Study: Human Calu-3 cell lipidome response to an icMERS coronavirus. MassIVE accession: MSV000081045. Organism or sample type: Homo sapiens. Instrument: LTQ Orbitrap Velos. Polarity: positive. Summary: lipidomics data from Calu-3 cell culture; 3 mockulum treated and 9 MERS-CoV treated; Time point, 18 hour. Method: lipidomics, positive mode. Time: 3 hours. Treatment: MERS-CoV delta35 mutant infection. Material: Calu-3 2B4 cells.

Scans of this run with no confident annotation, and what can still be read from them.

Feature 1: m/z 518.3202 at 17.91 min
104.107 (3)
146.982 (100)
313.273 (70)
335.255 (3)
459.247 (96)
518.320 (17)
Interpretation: Tentatively the lipid LPC 16:0 (C24H50NO7P, [M+Na]+). Confidence 0.64.
Assigned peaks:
  518.320 = C24H50NNaO7P+ (precursor)
  459.247 = C21H41NaO7P+
  313.273 = C19H37O3+
  146.982 = C2H5NaO4P+

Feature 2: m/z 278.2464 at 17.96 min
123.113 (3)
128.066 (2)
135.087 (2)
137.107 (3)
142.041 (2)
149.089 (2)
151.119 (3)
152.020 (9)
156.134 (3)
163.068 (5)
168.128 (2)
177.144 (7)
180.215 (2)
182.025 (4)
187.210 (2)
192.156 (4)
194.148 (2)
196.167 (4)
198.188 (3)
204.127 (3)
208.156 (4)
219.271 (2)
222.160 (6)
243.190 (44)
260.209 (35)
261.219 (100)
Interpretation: Composition C18H32NO+; not identified further. A better scan would help confirm this.

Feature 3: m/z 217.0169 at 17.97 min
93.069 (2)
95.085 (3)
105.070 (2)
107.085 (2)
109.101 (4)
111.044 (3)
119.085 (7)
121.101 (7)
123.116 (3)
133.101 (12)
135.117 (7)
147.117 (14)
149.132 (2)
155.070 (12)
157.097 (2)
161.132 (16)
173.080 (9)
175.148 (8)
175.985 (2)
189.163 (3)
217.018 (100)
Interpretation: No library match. No formula scored well. Low-mass fragments fit 111.044 C6H7O2+, 93.069 C7H9+.

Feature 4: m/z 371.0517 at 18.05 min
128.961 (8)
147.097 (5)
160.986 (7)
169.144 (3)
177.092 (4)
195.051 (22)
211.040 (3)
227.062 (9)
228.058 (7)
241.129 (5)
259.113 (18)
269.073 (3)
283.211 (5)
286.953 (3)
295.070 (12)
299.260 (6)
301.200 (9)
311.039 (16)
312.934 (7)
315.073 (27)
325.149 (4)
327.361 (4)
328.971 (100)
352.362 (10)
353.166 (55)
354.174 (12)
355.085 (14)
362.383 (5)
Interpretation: Likely metal adduct ion. A better scan would help confirm this. Confidence 0.71.

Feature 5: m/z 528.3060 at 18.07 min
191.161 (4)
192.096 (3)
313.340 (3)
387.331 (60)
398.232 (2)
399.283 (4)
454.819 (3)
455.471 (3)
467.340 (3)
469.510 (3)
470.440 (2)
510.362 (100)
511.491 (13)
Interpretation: Composition C27H47NO7P+; not identified further. A better scan would help confirm this. Much of the strong signal is not assigned to this ion.

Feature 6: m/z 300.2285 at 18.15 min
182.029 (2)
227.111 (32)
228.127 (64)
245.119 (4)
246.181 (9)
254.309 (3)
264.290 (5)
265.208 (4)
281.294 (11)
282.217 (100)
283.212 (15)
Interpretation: Composition C18H31NNaO+; not identified further. This ion alone may not settle the call.

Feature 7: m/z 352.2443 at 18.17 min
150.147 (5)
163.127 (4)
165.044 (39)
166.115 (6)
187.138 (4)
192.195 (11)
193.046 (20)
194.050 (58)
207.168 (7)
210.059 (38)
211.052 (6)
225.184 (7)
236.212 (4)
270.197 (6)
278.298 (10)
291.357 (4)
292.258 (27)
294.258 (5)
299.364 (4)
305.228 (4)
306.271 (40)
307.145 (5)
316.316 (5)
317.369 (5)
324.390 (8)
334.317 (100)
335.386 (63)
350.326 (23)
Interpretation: Best ion formula, uncertain: C18H35NNaO4+. A better scan would help confirm this. Much of the strong signal is not assigned to this ion.

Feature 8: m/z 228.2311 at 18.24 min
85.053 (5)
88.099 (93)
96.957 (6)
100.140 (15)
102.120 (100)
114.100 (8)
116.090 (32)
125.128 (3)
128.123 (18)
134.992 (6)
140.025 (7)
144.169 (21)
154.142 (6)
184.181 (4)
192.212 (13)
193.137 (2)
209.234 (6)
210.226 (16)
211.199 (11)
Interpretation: Best ion formula, uncertain: C14H30NO+. A better scan would help confirm this. Much of the strong signal is not assigned to this ion.

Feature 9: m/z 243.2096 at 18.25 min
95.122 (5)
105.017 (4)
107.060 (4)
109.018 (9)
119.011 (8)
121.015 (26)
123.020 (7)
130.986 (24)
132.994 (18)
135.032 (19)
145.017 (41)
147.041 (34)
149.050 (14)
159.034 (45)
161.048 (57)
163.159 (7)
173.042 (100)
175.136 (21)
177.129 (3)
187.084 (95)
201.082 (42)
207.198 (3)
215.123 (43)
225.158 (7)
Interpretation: Best ion formula, uncertain: C18H27+. This ion alone may not settle the call. Much of the strong signal is not assigned to this ion.

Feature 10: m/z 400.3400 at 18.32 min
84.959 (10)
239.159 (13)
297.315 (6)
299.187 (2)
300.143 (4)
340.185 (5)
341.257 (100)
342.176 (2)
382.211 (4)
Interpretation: Composition C23H46NO4+; not identified further.

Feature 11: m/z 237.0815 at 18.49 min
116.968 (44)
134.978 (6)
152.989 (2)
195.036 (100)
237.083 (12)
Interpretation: Probably not a sample metabolite as such: calcium adduct ion, CaC8H21O3S+. Confidence 0.93.

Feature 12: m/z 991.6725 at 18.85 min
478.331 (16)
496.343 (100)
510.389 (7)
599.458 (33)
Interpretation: Composition C48H101N2O14P2+; not identified further. A better scan would help confirm this. Confidence 0.95.
Assigned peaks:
  599.458 = C31H69O6P2+
  478.331 = C31H44NO3+

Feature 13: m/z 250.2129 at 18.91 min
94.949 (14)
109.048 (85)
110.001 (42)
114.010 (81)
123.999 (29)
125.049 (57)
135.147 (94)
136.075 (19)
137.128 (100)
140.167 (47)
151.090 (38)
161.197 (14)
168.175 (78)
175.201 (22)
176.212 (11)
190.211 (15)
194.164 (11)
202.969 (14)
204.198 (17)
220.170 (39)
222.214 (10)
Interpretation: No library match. No formula scored well. Low-mass fragments fit 168.175 C11H22N+.

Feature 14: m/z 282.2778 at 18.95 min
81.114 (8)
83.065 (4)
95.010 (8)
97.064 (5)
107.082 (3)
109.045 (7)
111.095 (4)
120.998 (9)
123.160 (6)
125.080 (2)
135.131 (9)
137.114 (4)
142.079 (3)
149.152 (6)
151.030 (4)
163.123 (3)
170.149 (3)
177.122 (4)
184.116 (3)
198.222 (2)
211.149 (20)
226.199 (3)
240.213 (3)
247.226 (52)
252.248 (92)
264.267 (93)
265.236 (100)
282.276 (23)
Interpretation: Best ion formula, uncertain: C18H36NO+. Much of the strong signal is not assigned to this ion.

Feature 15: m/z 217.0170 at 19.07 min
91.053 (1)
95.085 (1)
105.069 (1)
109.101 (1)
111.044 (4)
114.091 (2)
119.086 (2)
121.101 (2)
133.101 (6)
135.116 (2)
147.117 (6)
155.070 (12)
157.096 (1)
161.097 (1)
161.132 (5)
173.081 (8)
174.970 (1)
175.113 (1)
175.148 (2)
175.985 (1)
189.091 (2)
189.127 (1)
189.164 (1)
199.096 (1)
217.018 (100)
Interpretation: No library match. No formula scored well. Low-mass fragments fit 111.044 C6H7O2+.

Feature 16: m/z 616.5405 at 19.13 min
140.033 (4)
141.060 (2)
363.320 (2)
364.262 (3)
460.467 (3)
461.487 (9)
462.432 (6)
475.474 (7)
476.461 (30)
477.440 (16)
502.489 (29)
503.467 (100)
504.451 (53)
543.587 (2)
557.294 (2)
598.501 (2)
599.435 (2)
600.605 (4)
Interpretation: Likely inorganic or metal-containing ion. A better scan would help confirm this. Confidence 0.59.

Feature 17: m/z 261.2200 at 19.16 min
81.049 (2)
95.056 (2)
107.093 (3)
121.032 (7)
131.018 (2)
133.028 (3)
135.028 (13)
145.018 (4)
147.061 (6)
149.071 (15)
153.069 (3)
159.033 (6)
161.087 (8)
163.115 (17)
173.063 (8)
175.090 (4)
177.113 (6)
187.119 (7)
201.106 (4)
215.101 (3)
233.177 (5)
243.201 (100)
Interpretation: Best ion formula, uncertain: C18H29O+. A better scan would help confirm this. Much of the strong signal is not assigned to this ion.

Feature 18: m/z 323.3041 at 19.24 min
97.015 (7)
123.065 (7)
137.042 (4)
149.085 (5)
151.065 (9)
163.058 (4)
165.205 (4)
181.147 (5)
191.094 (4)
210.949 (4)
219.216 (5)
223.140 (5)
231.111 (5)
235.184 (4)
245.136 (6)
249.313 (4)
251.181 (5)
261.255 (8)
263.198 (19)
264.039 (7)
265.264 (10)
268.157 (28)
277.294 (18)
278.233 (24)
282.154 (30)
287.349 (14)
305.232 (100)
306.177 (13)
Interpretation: Best ion formula, uncertain: C20H39N2O+. A better scan would help confirm this. Much of the strong signal is not assigned to this ion.

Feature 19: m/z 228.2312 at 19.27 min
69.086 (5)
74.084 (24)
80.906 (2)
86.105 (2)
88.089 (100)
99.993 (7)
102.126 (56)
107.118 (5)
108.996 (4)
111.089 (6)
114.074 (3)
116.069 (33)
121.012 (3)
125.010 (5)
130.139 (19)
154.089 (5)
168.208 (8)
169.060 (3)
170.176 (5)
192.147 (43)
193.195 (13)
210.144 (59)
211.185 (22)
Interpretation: Best ion formula, uncertain: C14H30NO+. A better scan would help confirm this. Much of the strong signal is not assigned to this ion.
